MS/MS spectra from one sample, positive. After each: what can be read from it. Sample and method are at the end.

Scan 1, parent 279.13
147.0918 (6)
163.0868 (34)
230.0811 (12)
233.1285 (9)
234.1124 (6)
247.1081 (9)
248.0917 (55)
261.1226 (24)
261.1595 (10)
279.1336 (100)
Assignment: No confident match or formula. RT = 200 s

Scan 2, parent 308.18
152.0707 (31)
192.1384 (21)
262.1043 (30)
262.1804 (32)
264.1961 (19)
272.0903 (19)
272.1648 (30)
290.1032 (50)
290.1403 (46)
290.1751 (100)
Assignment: Unknown. RT = 204 s

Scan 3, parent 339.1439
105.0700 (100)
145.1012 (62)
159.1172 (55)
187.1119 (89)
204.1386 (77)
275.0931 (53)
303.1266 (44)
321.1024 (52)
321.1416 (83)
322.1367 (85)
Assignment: Fragments with one fitting formula: 159.1172 C12H15+, 105.0700 C8H9+. RT = 205 s

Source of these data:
Source given for the study: environmental samples
MS platform: Q Exactive
Method: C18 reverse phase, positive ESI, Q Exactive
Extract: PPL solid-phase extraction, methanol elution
Material: seawater dissolved organic matter
Latitude and longitude as deposited: 34.85 N, 121.46 W
Study: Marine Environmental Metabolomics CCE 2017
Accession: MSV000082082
